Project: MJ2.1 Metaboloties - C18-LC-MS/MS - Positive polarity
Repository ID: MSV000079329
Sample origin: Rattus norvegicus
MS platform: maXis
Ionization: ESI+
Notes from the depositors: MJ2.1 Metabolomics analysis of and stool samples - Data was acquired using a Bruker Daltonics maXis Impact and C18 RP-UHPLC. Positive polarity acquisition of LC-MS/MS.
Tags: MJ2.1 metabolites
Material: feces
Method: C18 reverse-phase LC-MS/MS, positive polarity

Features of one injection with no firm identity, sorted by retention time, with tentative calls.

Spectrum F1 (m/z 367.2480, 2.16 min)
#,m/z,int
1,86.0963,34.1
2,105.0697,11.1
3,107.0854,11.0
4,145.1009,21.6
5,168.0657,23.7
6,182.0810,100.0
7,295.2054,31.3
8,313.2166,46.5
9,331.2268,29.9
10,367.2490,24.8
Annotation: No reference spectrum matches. No confident formula. Mass differences fit 2 H2O to 331.2268, 3 H2O to 313.2166. By mass alone: 145.1009 C11H13+, 107.0854 C8H11+, 105.0697 C8H9+, 86.0963 C5H12N+. Possible markers: 86.0963 (leucine or isoleucine immonium).

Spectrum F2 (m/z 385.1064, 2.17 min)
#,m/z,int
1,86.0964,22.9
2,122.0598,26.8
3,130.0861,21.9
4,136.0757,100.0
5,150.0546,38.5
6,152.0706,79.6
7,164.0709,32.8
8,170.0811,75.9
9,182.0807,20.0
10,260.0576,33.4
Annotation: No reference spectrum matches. No confident formula. By mass alone: 170.0811 C8H12NO3+, 152.0706 C8H10NO2+, 136.0757 C8H10NO+, 130.0861 C6H12NO2+, 122.0598 C7H8NO+, 86.0964 C5H12N+. Possible markers: 136.0757 (tyrosine immonium), 86.0964 (leucine or isoleucine immonium).

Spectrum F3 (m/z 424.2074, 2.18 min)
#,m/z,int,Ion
1,70.0653,7.8,C4H8N+
2,72.0810,9.7,C4H10N+
3,84.0809,11.3,C5H10N+
4,86.0965,100.0,C5H12N+
5,102.0548,10.0,C4H8NO2+
6,129.1020,7.9,C6H13N2O+
7,215.1399,25.4,C10H19N2O3+
8,243.1336,25.5,C11H19N2O4+
9,271.2052,26.1,C19H27O+
10,293.1122,7.9,C14H17N2O5+
Annotation: Tentatively Glu-Leu-Tyr, CC(C)CC(NC(=O)C(N)CCC(=O)O)C(=O)NC(Cc1ccc(O)cc1)C(=O)O or a related isomer (C20H29N3O7, [M+H]+). Confidence 0.52.
Structure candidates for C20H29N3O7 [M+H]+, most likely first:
  Glu-Leu-Tyr, CC(C)CC(NC(=O)C(N)CCC(=O)O)C(=O)NC(Cc1ccc(O)cc1)C(=O)O: 0.07
  Leu-Glu-Tyr, CC(C)CC(N)C(=O)NC(CCC(=O)O)C(=O)NC(Cc1ccc(O)cc1)C(=O)O: 0.05
  Glu-Ile-Tyr, CCC(C)C(NC(=O)C(N)CCC(=O)O)C(=O)NC(Cc1ccc(O)cc1)C(=O)O: 0.04
  Ile-Glu-Tyr, CCC(C)C(N)C(=O)NC(CCC(=O)O)C(=O)NC(Cc1ccc(O)cc1)C(=O)O: 0.03
  none of these: 0.81

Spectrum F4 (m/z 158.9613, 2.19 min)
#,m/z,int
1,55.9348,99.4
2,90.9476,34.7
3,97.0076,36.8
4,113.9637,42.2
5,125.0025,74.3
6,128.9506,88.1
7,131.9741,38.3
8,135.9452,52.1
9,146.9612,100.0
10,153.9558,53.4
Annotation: Reads as inorganic or metal-containing ion. Confidence 0.80.

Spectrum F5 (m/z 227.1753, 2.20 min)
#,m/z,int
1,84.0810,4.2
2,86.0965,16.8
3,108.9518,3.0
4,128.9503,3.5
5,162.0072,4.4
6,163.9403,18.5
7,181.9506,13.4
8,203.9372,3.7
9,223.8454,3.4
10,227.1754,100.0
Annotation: Best ion formula, uncertain: C12H23N2O2+. A better scan would help confirm this.

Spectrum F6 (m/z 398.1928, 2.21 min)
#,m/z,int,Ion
1,70.0652,8.9,C4H8N+
2,72.0811,11.3,C4H10N+
3,84.0807,11.0,C5H10N+
4,86.0964,11.0,C5H12N+
5,110.0711,7.3,C5H8N3+
6,116.0708,7.5,C5H10NO2+
7,129.1019,8.8,C6H13N2O+
8,334.1763,24.1,C17H24N3O4+ loss of CH2O2 + H2O
9,352.1863,77.8,C17H26N3O5+ loss of CH2O2
10,398.1914,100.0,precursor
Annotation: Best ion formula, uncertain: C18H28N3O7+. A better scan would help confirm this. Confidence 0.70.

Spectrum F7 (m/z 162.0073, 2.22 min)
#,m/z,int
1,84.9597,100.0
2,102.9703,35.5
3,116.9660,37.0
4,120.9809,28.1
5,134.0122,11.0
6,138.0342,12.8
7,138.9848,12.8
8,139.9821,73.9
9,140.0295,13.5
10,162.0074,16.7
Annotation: Reads as inorganic or metal-containing ion. Confidence 0.80.

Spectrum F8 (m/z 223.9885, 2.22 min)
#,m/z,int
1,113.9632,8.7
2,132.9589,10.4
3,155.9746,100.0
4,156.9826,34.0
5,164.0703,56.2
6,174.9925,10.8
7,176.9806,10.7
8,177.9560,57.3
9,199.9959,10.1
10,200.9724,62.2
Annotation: Reads as inorganic or metal-containing ion. Confidence 0.80.

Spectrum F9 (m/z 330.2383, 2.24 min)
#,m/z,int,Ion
1,70.0653,13.3,C4H8N+
2,72.0810,45.2,C4H10N+
3,84.0445,3.7,
4,84.0807,10.0,C5H10N+
5,86.0965,100.0,C5H12N+
6,129.1022,9.7,C6H13N2O+
7,185.1647,61.9,C10H21N2O+
8,213.1595,23.0,C11H21N2O2+
9,231.1696,8.1,C11H23N2O3+ loss of C5H9NO
Annotation: Likely formula C16H31N3O4 ([M+H]+, ion C16H32N3O4+). Class: Polypeptides. Confidence 0.99.
Structure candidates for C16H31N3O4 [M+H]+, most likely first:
  Leu-Val-Val, CC(C)CC(N)C(=O)NC(C(=O)NC(C(=O)O)C(C)C)C(C)C: 0.11
  Ile-Val-Val, CCC(C)C(N)C(=O)NC(C(=O)NC(C(=O)O)C(C)C)C(C)C: 0.05
  Val-Ile-Val, CCC(C)C(NC(=O)C(N)C(C)C)C(=O)NC(C(=O)O)C(C)C: 0.05
  Val-Leu-Val, CC(C)CC(NC(=O)C(N)C(C)C)C(=O)NC(C(=O)O)C(C)C: 0.03
  none of these: 0.76

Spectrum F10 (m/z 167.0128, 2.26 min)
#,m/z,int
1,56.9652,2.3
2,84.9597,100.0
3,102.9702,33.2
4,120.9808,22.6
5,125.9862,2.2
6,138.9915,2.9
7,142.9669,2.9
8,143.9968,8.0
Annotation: Reads as inorganic or metal-containing ion. Confidence 0.80.

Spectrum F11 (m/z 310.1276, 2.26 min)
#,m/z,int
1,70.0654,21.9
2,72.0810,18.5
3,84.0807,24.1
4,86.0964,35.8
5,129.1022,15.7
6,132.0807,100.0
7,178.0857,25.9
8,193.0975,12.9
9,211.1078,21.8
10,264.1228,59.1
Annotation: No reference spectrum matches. Formula candidates: C15H20NO6+ 0.82; C10H21ClN5O4+ 0.15. If right, neutral C15H19NO6, [M+H]+. Under C15H20NO6+: main product ions: 264.1228 C14H18NO4+, 178.0857 C10H12NO2+, 132.0807 C9H10N+, 86.0964 C5H12N+, 84.0807 C5H10N+, 72.0810 C4H10N+, 70.0654 C4H8N+. Mass differences fit CH2O2 to 264.1228, C5H8O4 to 178.0857.

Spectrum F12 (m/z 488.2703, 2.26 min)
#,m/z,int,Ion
1,70.0653,16.8,C4H8N+
2,72.0810,59.8,C4H10N+
3,86.0965,100.0,C5H12N+
4,129.0659,11.6,C5H9N2O2+
5,199.0694,7.8,
6,201.1232,10.5,C9H17N2O3+
7,229.1181,10.7,C10H17N2O4+
8,315.2582,8.7,
9,419.2177,7.7,
10,468.9431,7.8,
Annotation: Best ion formula, uncertain: C21H38N5O8+. Confidence 0.66.

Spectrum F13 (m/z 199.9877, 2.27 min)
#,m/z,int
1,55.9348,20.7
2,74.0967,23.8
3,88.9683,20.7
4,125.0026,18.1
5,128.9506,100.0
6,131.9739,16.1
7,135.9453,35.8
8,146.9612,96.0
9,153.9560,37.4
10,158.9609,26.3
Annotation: Reads as inorganic or metal-containing ion. Confidence 0.80.

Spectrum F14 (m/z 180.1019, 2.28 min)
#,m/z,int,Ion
1,55.0545,19.3,C4H7+
2,80.0496,66.5,C5H6N+
3,83.0492,13.6,C5H7O+ loss of C5H7NO
4,101.0596,41.5,C5H9O2+ loss of C5H5N
5,111.9683,25.5,
6,129.9790,21.3,
7,139.9817,15.8,
8,157.9734,12.2,
9,157.9929,16.6,
10,180.1018,100.0,precursor
Annotation: Best ion formula, uncertain: C10H14NO2+. Confidence 0.84.
Structure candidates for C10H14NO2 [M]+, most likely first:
  carboxybutylpyridinium, O=C(O)CCCC[n+]1ccccc1: 0.24
  none of these: 0.76

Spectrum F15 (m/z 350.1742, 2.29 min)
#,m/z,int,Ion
1,70.0653,33.6,C4H8N+
2,72.0809,16.8,C4H10N+
3,86.0964,88.5,C5H12N+
4,87.0552,17.1,C3H7N2O+
5,104.0526,14.8,C4H10NS+
6,116.0707,18.7,C5H10NO2+
7,120.0808,59.1,C8H10N+
8,143.0813,100.0,C6H11N2O2+
9,191.0848,48.1,C7H15N2O2S+
10,233.1639,33.7,
Annotation: Likely formula C14H27N3O5S ([M+H]+, ion C14H28N3O5S+). Confidence 0.95.
Structure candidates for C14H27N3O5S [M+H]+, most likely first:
  Ser-Met-Leu, CSCCC(NC(=O)C(N)CO)C(=O)NC(CC(C)C)C(=O)O: 0.20
  Ser-Met-Ile, CCC(C)C(NC(=O)C(CCSC)NC(=O)C(N)CO)C(=O)O: 0.10
  none of these: 0.70

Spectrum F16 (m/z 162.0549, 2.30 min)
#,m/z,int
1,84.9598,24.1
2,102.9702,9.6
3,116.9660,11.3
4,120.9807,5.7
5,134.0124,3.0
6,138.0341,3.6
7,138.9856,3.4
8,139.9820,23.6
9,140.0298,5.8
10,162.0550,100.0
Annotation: Probably not a sample metabolite as such: magnesium adduct ion, MgC3H12N3OS+. Confidence 0.56.

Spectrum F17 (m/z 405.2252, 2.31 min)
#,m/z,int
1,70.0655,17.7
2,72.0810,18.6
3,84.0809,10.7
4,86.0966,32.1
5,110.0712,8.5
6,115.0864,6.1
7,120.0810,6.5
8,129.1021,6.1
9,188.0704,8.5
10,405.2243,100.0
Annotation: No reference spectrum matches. Formula candidates: C19H29N6O4+ 0.27. By mass alone: 129.1021 C6H13N2O+, 120.0810 C8H10N+, 115.0864 C5H11N2O+, 110.0712 C5H8N3+, 86.0966 C5H12N+, 84.0809 C5H10N+, 72.0810 C4H10N+, 70.0655 C4H8N+. Possible markers: 120.0810 (phenylalanine immonium), 110.0712 (histidine immonium), 86.0966 (leucine or isoleucine immonium).

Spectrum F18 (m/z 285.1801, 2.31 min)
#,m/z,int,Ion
1,70.0655,18.0,C4H8N+
2,72.0811,9.2,C4H10N+
3,84.0812,13.5,C5H10N+
4,86.0966,37.1,C5H12N+
5,101.0597,4.6,C5H9O2+
6,110.0709,7.9,
7,129.1017,7.6,C6H13N2O+
8,168.1022,6.1,C9H14NO2+
9,248.2103,4.8,
10,285.1805,100.0,precursor
Annotation: Best ion formula, uncertain: C14H25N2O4+. Confidence 0.70.

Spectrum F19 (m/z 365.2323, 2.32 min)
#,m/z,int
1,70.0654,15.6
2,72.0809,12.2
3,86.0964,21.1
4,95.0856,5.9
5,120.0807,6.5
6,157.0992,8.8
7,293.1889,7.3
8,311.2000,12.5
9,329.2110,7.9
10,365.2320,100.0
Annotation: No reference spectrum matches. No confident formula. Mass differences fit 2 H2O to 329.2110, 3 H2O to 311.2000. By mass alone: 120.0807 C8H10N+, 95.0856 C7H11+, 86.0964 C5H12N+, 72.0809 C4H10N+, 70.0654 C4H8N+. Possible markers: 120.0807 (phenylalanine immonium), 86.0964 (leucine or isoleucine immonium), 70.0654 (proline immonium).

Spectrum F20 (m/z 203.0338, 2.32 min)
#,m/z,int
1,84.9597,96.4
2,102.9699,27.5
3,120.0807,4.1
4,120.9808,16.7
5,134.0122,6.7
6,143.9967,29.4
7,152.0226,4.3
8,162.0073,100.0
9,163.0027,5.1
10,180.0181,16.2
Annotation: Probably not a sample metabolite as such: calcium adduct ion, CaC5H11N2O4+. Confidence 0.66.

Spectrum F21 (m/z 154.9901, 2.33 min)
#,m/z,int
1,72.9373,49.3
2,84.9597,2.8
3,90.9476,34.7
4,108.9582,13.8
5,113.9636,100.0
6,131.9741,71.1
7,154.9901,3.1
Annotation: Reads as inorganic or metal-containing ion. Confidence 0.80.

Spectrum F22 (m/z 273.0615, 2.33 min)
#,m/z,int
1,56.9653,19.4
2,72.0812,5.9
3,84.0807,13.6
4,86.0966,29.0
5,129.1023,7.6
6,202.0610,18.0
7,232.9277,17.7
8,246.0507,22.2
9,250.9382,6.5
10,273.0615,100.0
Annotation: Reads as metal adduct ion. Confidence 0.52.

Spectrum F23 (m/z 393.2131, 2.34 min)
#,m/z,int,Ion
1,70.0654,100.0,C4H8N+
2,72.0810,47.2,C4H10N+
3,86.0964,79.3,C5H12N+
4,116.0707,40.7,C5H10NO2+
5,120.0807,45.1,C8H10N+
6,136.0756,49.6,C8H10NO+
7,166.0868,48.6,C9H12NO2+
8,182.1286,31.4,C9H16N3O+
9,183.1125,36.8,C9H15N2O2+
10,279.1335,27.4,C14H19N2O4+
Annotation: Tentatively Leu-Phe-Asn, CC(C)CC(N)C(=O)NC(Cc1ccccc1)C(=O)NC(CC(N)=O)C(=O)O or a related isomer (C19H28N4O5, [M+H]+). Class: Polypeptides. Confidence 0.52.

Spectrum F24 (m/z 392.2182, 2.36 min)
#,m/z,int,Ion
1,70.0654,84.8,C4H8N+
2,71.0858,11.8,C5H11+
3,72.0810,13.8,C4H10N+
4,86.0964,44.3,C5H12N+
5,116.0706,58.0,C5H10NO2+
6,136.0756,55.9,C8H10NO+
7,149.0233,100.0,C8H5O3+
8,150.0264,11.8,
9,249.1596,33.1,C14H21N2O2+
10,279.1337,43.4,C14H19N2O4+
Annotation: Tentatively Tyr-Leu-Pro, CC(C)CC(NC(=O)C(N)Cc1ccc(O)cc1)C(=O)N1CCCC1C(=O)O or a related isomer (C20H29N3O5, [M+H]+). Class: Carboxylic acids and derivatives. Confidence 0.52.

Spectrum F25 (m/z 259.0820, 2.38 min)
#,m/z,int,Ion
1,72.0808,2.9,
2,84.0808,9.3,
3,86.0919,1.9,
4,86.0964,13.9,
5,120.0803,1.9,
6,146.0589,2.3,C7H6N4+•
7,160.0023,1.9,
8,188.0819,17.5,C10H10N3O+ loss of C2HNO2
9,232.0708,13.1,C11H10N3O3+ loss of HCN
10,259.0822,100.0,precursor
Annotation: Likely formula C12H10N4O3 ([M+H]+, ion C12H11N4O3+). Class: Pteridines and derivatives. A better scan would help confirm this. Confidence 0.91.
Structure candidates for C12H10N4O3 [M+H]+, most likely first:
  8-methoxy-7-methyl-1H-benzo[g]pteridine-2,4-dione, COc1cc2nc3[nH]c(=O)[nH]c(=O)c3nc2cc1C: 0.09
  11-hydroxylumichrome, Cc1cc2nc3[nH]c(=O)[nH]c(=O)c3nc2cc1CO: 0.06
  none of these: 0.85

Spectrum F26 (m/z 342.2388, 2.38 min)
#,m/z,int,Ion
1,70.0654,18.2,C4H8N+
2,72.0811,2.7,
3,84.0808,8.1,C5H10N+
4,86.0964,100.0,C5H12N+
5,116.0705,76.7,C5H10NO2+
6,120.0808,2.5,
7,129.1021,5.5,C6H13N2O+
8,199.1803,40.3,C11H23N2O+
9,227.1752,16.8,C12H23N2O2+
10,229.1544,5.1,C11H21N2O3+
Annotation: Tentatively Ile-Ile-Pro, CCC(C)C(N)C(=O)NC(C(=O)N1CCCC1C(=O)O)C(C)CC or a related isomer (C17H31N3O4, [M+H]+). Confidence 0.53.
Structure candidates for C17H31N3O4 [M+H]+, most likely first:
  Ile-Ile-Pro, CCC(C)C(N)C(=O)NC(C(=O)N1CCCC1C(=O)O)C(C)CC: 0.25
  Ile-Leu-Pro, CCC(C)C(N)C(=O)NC(CC(C)C)C(=O)N1CCCC1C(=O)O: 0.08
  Leu-Ile-Pro, CCC(C)C(NC(=O)C(N)CC(C)C)C(=O)N1CCCC1C(=O)O: 0.05
  Leu-Leu-Pro, CC(C)CC(N)C(=O)NC(CC(C)C)C(=O)N1CCCC1C(=O)O: 0.05
  none of these: 0.57

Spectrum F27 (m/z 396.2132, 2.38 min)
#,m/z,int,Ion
1,70.0653,17.1,C4H8N+
2,74.0602,11.1,C3H8NO+
3,84.0443,5.1,C4H6NO+
4,84.0809,5.7,C5H10N+
5,86.0964,16.3,C5H12N+
6,101.0709,17.1,C4H9N2O+
7,136.0755,51.0,C8H10NO+
8,192.1018,10.2,C11H14NO2+
9,237.1232,100.0,C12H17N2O3+
10,265.1186,12.5,C13H17N2O4+
Annotation: Tentatively Thr-Tyr-Ile, CCC(C)C(NC(=O)C(Cc1ccc(O)cc1)NC(=O)C(N)C(C)O)C(=O)O or a related isomer (C19H29N3O6, [M+H]+). Confidence 0.52.

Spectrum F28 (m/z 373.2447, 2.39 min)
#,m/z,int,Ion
1,70.0654,22.0,C4H8N+
2,72.0810,32.4,C4H10N+
3,84.0444,19.2,C4H6NO+
4,84.0809,26.6,C5H10N+
5,86.0965,100.0,C5H12N+
6,129.1020,21.7,C6H13N2O+
7,132.1017,54.0,C6H14NO2+
8,196.1443,43.3,C10H18N3O+
9,197.1281,37.5,C10H17N2O2+
10,214.1551,25.0,C10H20N3O2+
Annotation: Tentatively Gln-Leu-Ile, CCC(C)C(NC(=O)C(CC(C)C)NC(=O)C(N)CCC(N)=O)C(=O)O or a related isomer (C17H32N4O5, [M+H]+). Confidence 0.52.
Structure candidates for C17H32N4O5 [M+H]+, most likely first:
  Gln-Ile-Leu, CCC(C)C(NC(=O)C(N)CCC(N)=O)C(=O)NC(CC(C)C)C(=O)O: 0.08
  Gln-Leu-Ile, CCC(C)C(NC(=O)C(CC(C)C)NC(=O)C(N)CCC(N)=O)C(=O)O: 0.05
  Gln-Leu-Leu, CC(C)CC(NC(=O)C(CC(C)C)NC(=O)C(N)CCC(N)=O)C(=O)O: 0.05
  none of these: 0.82

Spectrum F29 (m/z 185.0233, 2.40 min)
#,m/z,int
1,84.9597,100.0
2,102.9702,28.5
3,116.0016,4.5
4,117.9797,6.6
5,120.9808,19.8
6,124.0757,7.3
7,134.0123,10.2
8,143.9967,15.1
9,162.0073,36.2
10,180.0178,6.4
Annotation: Probably not a sample metabolite as such: calcium adduct ion, CaC5H9N2O3+. Confidence 0.93.

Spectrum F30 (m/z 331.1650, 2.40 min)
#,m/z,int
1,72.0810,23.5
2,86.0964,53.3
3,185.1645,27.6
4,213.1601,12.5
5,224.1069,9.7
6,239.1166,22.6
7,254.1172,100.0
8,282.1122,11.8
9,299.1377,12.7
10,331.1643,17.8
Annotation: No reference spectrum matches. Formula candidates: C18H23N2O4+ 0.56. If right, neutral C18H22N2O4, [M+H]+. Under C18H23N2O4+: assigned ions: 282.1122 C17H16NO3+, 254.1172 C16H16NO2+, 224.1069 C15H14NO+, 86.0964 C5H12N+, 72.0810 C4H10N+.

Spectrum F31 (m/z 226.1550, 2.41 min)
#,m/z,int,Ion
1,70.0654,9.2,C4H8N+
2,84.0810,22.3,C5H10N+
3,84.9597,28.9,
4,86.0961,8.8,C5H12N+
5,125.0708,12.3,C6H9N2O+
6,162.0075,41.5,
7,184.9690,7.8,
8,208.0604,8.2,
9,209.1284,100.0,C11H17N2O2+ loss of NH3
10,226.1556,55.0,precursor
Annotation: Best ion formula, uncertain: C11H20N3O2+. Confidence 0.60.
Structure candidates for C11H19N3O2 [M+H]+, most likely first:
  NCCCCC1NC(=O)C2CCCN2C1=O: 0.35
  none of these: 0.65

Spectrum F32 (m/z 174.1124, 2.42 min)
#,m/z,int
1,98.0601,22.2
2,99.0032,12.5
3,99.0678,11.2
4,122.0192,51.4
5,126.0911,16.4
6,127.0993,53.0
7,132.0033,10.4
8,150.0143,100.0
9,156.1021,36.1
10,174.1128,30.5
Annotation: Likely formula C8H15NO3 ([M+H]+, ion C8H16NO3+). Much of the strong signal is not assigned to this ion.

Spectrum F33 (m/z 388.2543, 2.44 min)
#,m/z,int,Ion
1,70.0655,3.5,
2,72.0812,3.3,
3,84.0808,6.5,
4,86.0965,17.9,
5,89.0598,100.0,C4H9O2+ (*CCOCCO)
6,133.0859,72.3,C6H13O3+ (*CCOCCOCCO)
7,177.1121,20.8,C8H17O4+ (*CCOCCOCCOCCO)
8,289.1543,9.9,
9,307.1659,3.3,
10,371.2290,23.4,
Annotation: [M+NH4]+ of C16H34O9, probably Octaethylene glycol, OCCOCCOCCOCCOCCOCCOCCOCCO. Class: Organooxygen compounds. Confidence 0.89.
Structure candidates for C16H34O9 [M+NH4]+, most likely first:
  Octaethylene glycol, OCCOCCOCCOCCOCCOCCOCCOCCO: 0.89
  none of these: 0.11

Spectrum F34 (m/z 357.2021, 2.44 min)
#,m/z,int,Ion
1,70.0655,26.5,C4H8N+
2,72.0811,17.0,C4H10N+
3,86.0601,42.7,C4H8NO+
4,86.0966,20.3,C5H12N+
5,88.0757,67.5,C4H10NO+
6,112.0758,14.1,C6H10NO+
7,126.0913,15.0,C7H12NO+
8,146.0810,22.9,C6H12NO3+
9,214.1075,100.0,C10H16NO4+
10,232.1182,46.6,C10H18NO5+
Annotation: Best ion formula, uncertain: C17H29N2O6+. Another ion of the same compound would help confirm this. Confidence 0.59.
